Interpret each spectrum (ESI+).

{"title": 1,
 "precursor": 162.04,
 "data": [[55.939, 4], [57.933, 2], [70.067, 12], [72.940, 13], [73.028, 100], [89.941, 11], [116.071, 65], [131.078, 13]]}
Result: By mass alone: 73.028 C3H5O2+. Elutes at 8.3 min.

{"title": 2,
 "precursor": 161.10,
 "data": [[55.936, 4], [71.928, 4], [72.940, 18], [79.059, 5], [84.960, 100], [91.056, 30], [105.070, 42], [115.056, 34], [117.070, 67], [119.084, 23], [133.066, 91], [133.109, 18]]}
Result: Reads as inorganic or metal-containing ion. A better scan would help confirm this. Confidence 0.78. Elutes at 8.4 min.

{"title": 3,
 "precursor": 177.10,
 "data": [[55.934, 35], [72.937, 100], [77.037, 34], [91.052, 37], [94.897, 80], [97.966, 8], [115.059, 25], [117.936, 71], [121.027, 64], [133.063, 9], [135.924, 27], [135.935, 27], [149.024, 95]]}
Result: Reads as inorganic or metal-containing ion. A better scan would help confirm this. Confidence 0.78. The spectrum may be mixed. Elutes at 8.4 min.

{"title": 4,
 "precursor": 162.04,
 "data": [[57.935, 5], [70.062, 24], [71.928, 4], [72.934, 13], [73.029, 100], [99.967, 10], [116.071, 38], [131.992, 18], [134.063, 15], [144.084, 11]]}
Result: By mass alone: 73.029 C3H5O2+. Elutes at 8.4 min.

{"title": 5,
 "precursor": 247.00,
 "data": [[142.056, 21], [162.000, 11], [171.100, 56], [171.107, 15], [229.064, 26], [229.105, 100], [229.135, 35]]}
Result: Reads as inorganic or metal-containing ion. A better scan would help confirm this. Confidence 0.78. Elutes at 8.4 min.

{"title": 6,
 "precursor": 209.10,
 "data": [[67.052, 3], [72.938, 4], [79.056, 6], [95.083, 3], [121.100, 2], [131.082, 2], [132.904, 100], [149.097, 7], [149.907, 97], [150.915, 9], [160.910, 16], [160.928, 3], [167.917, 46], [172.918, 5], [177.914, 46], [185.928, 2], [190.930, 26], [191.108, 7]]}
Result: Reads as inorganic or metal-containing ion. Confidence 0.80. Elutes at 8.4 min.

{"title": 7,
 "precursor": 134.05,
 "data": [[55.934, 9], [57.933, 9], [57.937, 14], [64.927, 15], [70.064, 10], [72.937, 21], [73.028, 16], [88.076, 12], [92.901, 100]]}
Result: Reads as inorganic or metal-containing ion. Confidence 0.80. Elutes at 8.3 min.

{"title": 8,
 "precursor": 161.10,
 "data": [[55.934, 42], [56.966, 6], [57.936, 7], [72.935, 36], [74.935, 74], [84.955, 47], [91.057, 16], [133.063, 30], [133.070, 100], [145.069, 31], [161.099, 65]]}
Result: Reads as inorganic or metal-containing ion. A better scan would help confirm this. Confidence 0.78. The spectrum may be mixed. Elutes at 8.4 min.

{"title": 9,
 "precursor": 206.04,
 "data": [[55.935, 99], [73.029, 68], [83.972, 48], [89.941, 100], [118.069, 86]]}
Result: Reads as inorganic or metal-containing ion. A better scan would help confirm this. Confidence 0.78. Elutes at 8.3 min.

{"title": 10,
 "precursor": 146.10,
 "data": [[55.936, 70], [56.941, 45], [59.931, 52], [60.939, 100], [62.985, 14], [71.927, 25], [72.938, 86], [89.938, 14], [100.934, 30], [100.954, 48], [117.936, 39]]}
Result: Reads as inorganic or metal-containing ion. Confidence 0.80. Elutes at 8.3 min.

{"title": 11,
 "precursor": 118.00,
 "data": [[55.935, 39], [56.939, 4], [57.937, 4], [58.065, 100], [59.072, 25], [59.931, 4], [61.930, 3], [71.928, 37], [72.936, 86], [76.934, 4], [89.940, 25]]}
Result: Reads as inorganic or metal-containing ion. Confidence 0.80. Elutes at 8.4 min.

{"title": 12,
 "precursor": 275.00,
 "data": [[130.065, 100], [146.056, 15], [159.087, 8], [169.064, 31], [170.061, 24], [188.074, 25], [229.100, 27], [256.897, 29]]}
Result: Reads as inorganic or metal-containing ion. A better scan would help confirm this. Confidence 0.78. Elutes at 8.4 min.

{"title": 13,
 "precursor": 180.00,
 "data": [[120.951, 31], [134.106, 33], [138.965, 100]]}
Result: Reads as inorganic or metal-containing ion. A better scan would help confirm this. Confidence 0.78. Elutes at 8.4 min.

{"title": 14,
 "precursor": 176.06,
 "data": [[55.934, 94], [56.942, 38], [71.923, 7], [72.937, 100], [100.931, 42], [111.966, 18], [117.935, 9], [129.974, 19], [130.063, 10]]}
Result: Reads as inorganic or metal-containing ion. Confidence 0.80. Elutes at 8.3 min.

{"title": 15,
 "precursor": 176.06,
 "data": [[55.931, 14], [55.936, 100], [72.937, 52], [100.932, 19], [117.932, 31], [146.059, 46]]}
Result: Reads as inorganic or metal-containing ion. A better scan would help confirm this. Confidence 0.78. Elutes at 8.4 min.

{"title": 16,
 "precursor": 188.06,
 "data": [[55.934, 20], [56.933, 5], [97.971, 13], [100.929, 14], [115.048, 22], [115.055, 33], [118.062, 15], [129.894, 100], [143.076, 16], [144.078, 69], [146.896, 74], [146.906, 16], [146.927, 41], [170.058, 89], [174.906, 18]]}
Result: Reads as inorganic or metal-containing ion. A better scan would help confirm this. Confidence 0.78. Elutes at 8.4 min.

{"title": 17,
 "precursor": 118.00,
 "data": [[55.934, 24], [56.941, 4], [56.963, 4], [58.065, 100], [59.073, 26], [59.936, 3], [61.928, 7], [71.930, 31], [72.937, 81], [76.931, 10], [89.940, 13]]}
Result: Reads as inorganic or metal-containing ion. Confidence 0.80. Elutes at 8.4 min.

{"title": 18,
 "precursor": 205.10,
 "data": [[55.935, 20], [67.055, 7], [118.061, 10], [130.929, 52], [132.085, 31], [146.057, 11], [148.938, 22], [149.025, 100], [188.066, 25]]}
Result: Reads as inorganic or metal-containing ion. A better scan would help confirm this. Confidence 0.78. Elutes at 8.4 min.

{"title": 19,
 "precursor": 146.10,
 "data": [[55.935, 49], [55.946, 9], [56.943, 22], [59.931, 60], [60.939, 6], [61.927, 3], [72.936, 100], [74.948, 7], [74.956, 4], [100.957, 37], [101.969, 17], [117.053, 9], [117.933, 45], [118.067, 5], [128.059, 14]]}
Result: Reads as inorganic or metal-containing ion. Confidence 0.80. Elutes at 8.4 min.

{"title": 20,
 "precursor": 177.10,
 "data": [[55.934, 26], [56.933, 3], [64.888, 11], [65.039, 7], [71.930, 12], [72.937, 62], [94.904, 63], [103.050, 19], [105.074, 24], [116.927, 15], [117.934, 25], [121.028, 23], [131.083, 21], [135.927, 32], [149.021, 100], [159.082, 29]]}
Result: Reads as inorganic or metal-containing ion. A better scan would help confirm this. Confidence 0.78. Elutes at 8.4 min.

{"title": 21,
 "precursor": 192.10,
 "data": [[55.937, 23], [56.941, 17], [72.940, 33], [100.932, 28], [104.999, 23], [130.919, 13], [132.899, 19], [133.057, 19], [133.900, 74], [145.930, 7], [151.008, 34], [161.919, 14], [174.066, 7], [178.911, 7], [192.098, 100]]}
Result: Reads as inorganic or metal-containing ion. A better scan would help confirm this. Confidence 0.78. Elutes at 8.3 min.

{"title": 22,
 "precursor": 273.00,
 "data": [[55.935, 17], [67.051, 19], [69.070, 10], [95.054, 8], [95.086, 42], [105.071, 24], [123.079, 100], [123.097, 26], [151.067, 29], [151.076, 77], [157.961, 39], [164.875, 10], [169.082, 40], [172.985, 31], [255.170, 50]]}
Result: Reads as inorganic or metal-containing ion. A better scan would help confirm this. Confidence 0.78. Elutes at 8.4 min.

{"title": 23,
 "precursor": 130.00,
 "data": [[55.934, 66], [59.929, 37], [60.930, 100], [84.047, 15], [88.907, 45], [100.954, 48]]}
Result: Reads as inorganic or metal-containing ion. A better scan would help confirm this. Confidence 0.78. Elutes at 8.4 min.

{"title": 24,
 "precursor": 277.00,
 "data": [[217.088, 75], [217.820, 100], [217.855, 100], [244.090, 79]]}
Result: Reads as inorganic or metal-containing ion. A better scan would help confirm this. Confidence 0.78. Elutes at 8.4 min.

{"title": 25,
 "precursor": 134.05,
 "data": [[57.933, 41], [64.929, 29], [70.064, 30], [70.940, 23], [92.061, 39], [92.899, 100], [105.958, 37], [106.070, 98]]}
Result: Reads as inorganic or metal-containing ion. A better scan would help confirm this. Confidence 0.78. Elutes at 8.4 min.

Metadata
Organism: Mus musculus
Acquired on: ABI Sciex 5600 TripleTOF
Treatment: none (chow diet)
Genotype: Ahr heterozygous (Ahr+/-)
Material: serum
This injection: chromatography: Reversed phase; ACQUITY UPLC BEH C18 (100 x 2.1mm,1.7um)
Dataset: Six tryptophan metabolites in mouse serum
